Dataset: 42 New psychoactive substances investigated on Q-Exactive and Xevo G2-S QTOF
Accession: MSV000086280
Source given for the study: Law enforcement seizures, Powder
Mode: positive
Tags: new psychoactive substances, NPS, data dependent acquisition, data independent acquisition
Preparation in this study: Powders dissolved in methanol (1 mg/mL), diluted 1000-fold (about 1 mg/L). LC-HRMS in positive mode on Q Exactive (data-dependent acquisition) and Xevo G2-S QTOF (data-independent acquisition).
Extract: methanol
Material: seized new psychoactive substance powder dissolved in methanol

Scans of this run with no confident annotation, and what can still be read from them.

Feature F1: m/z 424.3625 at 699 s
MAJOR, > 33 %: 195.1230 [C8H19O5+], 89.0602, 133.0861. MODERATE, 8–33 %: 239.1517 [C10H23O6+ (loss of C12H27N)], 107.0718 [C4H11O3+]. MINOR, ≤ 8 %: 175.0987 [C8H15O4+], 109.1025 [C8H13+], 71.0868 [C5H11+], 90.0645, 377.2481, 69.0710 [C5H9+], 196.1276, 83.0870 [C6H11+].
Interpretation: Tentatively Laureth-5, CCCCCCCCCCCCOCCOCCOCCOCCOCCO or a related isomer (C22H46O6, [M+NH4]+). Likely class: Organooxygen compounds.
Structure candidates for C22H46O6 [M+NH4]+, most likely first: 0.37 Laureth-5, CCCCCCCCCCCCOCCOCCOCCOCCOCCO | 0.16 CCCCCCCCCCC(C)OCCOCCOCCOCCOCCO | 0.47 not listed

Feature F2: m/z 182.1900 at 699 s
MAJOR, > 33 %: 182.1905 [precursor], 72.0816 [C4H10N+ (loss of C8H14)], 113.1076, 139.1231. MODERATE, 8–33 %: 83.0870 [C6H11+ (loss of C6H13N)], 100.1136 [C6H14N+ (loss of C6H10)], 96.0821 [C6H10N+ (loss of C6H14)]. MINOR, ≤ 8 %: 111.0927, 98.9853, 95.0871 [C7H11+ (loss of C5H13N)], 97.0774, 131.9761, 81.0135, 70.0661 [C4H8N+ (loss of C8H16)], 55.0556 [C4H7+ (loss of C8H17N)], 127.0173, 98.0975 [C6H12N+ (loss of C6H12)], 60.9275, 53.0106.
Interpretation: [M+H]+ of C12H23N; best candidate, uncertain: Dicyclohexylamine, C1CCC(NC2CCCCC2)CC1.
Structure candidates for C12H23N [M+H]+, most likely first: 0.63 Dicyclohexylamine, C1CCC(NC2CCCCC2)CC1 | 0.09 N-hex-5-enylcyclohexanamine, C=CCCCCNC1CCCCC1 | 0.28 not listed

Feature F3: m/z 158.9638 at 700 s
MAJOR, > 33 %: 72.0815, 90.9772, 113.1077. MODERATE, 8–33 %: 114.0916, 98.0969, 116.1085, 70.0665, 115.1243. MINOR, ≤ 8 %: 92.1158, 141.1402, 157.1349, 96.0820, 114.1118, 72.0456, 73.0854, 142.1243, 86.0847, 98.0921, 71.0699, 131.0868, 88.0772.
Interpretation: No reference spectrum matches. No formula scored well.

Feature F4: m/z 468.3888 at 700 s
MAJOR, > 33 %: 89.0603, 239.1487 [C10H23O6+], 133.0860, 129.9875, 265.9620. MODERATE, 8–33 %: 90.9771, 283.1788 [C12H27O7+ (loss of C12H27N)]. MINOR, ≤ 8 %: 177.1137, 226.9542, 128.9544, 158.9669, 92.1149, 240.1553, 87.0454 [C4H7O2+], 197.9772, 92.1197, 90.0640, 253.1300, 151.0982, 72.0505.
Interpretation: Best ion formula, uncertain: C24H54NO7+.
Structure candidates for C24H50O7 [M+NH4]+, most likely first: 0.21 Hexaethylene glycol monododecyl ether, CCCCCCCCCCCCOCCOCCOCCOCCOCCOCCO | 0.06 CCCCCCCCCCC(C)OCCOCCOCCOCCOCCOCCO (in silico) | 0.03 CCCCCCCC(CCCC)OCCOCCOCCOCCOCCOCCO | 0.70 not listed

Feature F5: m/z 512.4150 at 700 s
MAJOR, > 33 %: 89.0603 [C4H9O2+], 283.1745 [C12H27O7+], 133.0859 [C6H13O3+]. MODERATE, 8–33 %: 284.1818. MINOR, ≤ 8 %: 177.1148, 451.2514, 111.9412, 166.0029.
Interpretation: Likely formula C26H54O8 ([M+NH4]+, ion C26H58NO8+).
Structure candidates for C26H54O8 [M+NH4]+, most likely first: 0.05 CCCCCCCCCCCCC(O)COCCOCCOCCOCCOCCOCCO | 0.05 Dodecylheptaglycol, CCCCCCCCCCCCOCCOCCOCCOCCOCCOCCOCCO | 0.90 not listed

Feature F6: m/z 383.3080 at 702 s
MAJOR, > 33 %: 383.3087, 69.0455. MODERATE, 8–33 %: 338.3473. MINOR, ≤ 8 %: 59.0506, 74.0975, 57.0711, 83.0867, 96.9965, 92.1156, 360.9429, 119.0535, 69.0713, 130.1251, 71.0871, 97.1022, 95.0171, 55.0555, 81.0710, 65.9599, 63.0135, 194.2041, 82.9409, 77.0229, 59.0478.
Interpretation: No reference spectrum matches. Formula candidates: C25H39N2O+ 0.08. Low-mass fragments fit 83.0867 C6H11+, 74.0975 C4H12N+, 69.0455 C3H5N2+, 59.0506 C3H7O+, 57.0711 C4H9+.

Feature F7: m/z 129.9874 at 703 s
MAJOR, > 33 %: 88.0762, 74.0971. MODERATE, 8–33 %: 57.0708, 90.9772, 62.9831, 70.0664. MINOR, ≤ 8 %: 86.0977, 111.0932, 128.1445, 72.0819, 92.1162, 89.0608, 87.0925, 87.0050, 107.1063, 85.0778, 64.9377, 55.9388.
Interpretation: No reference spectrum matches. No formula scored well.

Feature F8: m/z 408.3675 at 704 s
MAJOR, > 33 %: 195.1229 [C8H19O5+], 197.1901 [C13H25O+], 89.0603, 133.0878, 151.0985 [C6H15O4+]. MODERATE, 8–33 %: 95.0868 [C7H11+], 81.0710 [C6H9+], 198.1964, 109.1027 [C8H13+], 85.0659 [C5H9O+], 74.0977, 69.0714 [C5H9+], 97.1028 [C7H13+], 92.1154. MINOR, ≤ 8 %: 123.1176 [C9H15+], 83.0871 [C6H11+], 57.0710 [C4H9+], 71.0503 [C4H7O+], 99.0816 [C6H11O+], 107.0715 [C4H11O3+], 161.9069, 375.6666, 71.0869 [C5H11+].
Interpretation: Tentatively 2-[2-[2-(2-tetradecoxyethoxy)ethoxy]ethoxy]ethanol, CCCCCCCCCCCCCCOCCOCCOCCOCCO or a related isomer (C22H46O5, [M+NH4]+). Likely class: Organooxygen compounds. A better scan would help confirm this.
Structure candidates for C22H46O5 [M+NH4]+, most likely first: 0.59 2-[2-[2-(2-tetradecoxyethoxy)ethoxy]ethoxy]ethanol, CCCCCCCCCCCCCCOCCOCCOCCOCCO | 0.41 not listed

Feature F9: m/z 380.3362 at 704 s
MAJOR, > 33 %: 151.0967 [C6H15O4+], 89.0604. MODERATE, 8–33 %: 380.3373 [precursor], 195.1239 [C8H19O5+ (loss of C12H27N)], 92.1168, 152.1021, 106.9521, 69.0710 [C5H9+]. MINOR, ≤ 8 %: 59.0502 [C3H7O+], 83.0863 [C6H11+].
Interpretation: Tentatively 3,6,9,12-Tetraoxatetracosan-1-ol, CCCCCCCCCCCCOCCOCCOCCOCCO or a related isomer (C20H42O5, [M+NH4]+). A better scan would help confirm this.
Structure candidates for C20H42O5 [M+NH4]+, most likely first: 0.53 3,6,9,12-Tetraoxatetracosan-1-ol, CCCCCCCCCCCCOCCOCCOCCOCCO | 0.03 1-[2-[2-[2-(2-hexoxyethoxy)ethoxy]ethoxy]ethoxy]hexane, CCCCCCOCCOCCOCCOCCOCCCCCC | 0.44 not listed

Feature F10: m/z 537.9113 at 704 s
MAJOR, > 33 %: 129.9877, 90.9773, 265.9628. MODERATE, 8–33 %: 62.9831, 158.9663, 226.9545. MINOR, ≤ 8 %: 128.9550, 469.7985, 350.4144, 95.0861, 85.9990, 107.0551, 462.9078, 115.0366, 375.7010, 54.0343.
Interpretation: Likely inorganic or metal-containing ion.

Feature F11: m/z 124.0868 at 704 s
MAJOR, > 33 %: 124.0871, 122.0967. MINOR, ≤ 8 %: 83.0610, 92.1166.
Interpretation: The ion is C6H10N3+. A better scan would help confirm this.

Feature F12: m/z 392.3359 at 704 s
MAJOR, > 33 %: 149.0235, 89.0612, 73.0298 [C3H5O2+], 195.1229 [C8H19O5+ (loss of C13H27N)]. MODERATE, 8–33 %: 151.0987, 71.0869 [C5H11+], 57.0712 [C4H9+], 183.1760 [C12H23O+], 133.0869. MINOR, ≤ 8 %: 69.0711 [C5H9+], 90.9776, 129.9887, 150.0283, 71.0504 [C4H7O+], 62.9831, 167.0349, 392.3329, 92.1196, 95.0866 [C7H11+], 74.0976, 92.1145, 57.0687.
Interpretation: Best ion formula, uncertain: C21H46NO5+.

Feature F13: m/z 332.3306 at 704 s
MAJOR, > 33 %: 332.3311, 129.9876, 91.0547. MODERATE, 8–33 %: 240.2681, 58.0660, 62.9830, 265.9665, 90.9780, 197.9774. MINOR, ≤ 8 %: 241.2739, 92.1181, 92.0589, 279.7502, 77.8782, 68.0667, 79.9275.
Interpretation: The ion is C23H42N+.

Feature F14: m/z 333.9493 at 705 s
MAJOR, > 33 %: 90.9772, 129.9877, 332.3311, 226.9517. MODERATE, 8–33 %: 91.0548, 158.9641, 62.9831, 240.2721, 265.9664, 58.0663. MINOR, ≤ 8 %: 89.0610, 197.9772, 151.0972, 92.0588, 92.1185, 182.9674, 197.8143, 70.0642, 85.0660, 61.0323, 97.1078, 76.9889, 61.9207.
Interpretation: Likely inorganic or metal-containing ion.

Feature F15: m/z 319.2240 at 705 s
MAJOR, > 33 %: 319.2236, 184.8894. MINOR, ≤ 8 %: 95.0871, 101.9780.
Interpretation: The ion is C18H32NaO3+. Another ion of the same compound would help confirm this.

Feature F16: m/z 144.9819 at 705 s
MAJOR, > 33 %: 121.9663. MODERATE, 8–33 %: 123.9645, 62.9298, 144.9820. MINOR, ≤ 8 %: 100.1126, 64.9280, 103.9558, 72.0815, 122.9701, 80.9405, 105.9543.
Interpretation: Likely inorganic or metal-containing ion.

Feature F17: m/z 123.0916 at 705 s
MAJOR, > 33 %: 123.0931 [precursor]. MODERATE, 8–33 %: 83.0610 [C4H7N2+ (loss of C3H4)]. MINOR, ≤ 8 %: 92.1159.
Interpretation: Likely formula C7H10N2 ([M+H]+, ion C7H11N2+).

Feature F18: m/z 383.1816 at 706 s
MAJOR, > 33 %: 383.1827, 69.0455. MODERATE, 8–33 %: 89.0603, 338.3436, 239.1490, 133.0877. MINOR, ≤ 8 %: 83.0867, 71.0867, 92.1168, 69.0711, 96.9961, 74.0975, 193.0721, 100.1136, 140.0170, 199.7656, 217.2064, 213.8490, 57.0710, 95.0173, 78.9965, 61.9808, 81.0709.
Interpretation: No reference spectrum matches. Formula candidates: C18H27N2O7+ 0.19. Low-mass fragments fit 89.0603 C4H9O2+, 83.0867 C6H11+, 71.0867 C5H11+, 69.0711 C5H9+, 69.0455 C3H5N2+. Often a marker: 89.0603 (polyethylene glycol unit); isomers are possible.

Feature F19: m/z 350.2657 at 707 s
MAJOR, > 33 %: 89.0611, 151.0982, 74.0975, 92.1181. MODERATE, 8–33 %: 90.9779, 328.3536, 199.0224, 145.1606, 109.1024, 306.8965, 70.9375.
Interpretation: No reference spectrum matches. No formula scored well. Low-mass fragments fit 145.1606 C9H21O+, 109.1024 C8H13+, 89.0611 C4H9O2+, 74.0975 C4H12N+. Often a marker: 89.0611 (polyethylene glycol unit); isomers are possible.
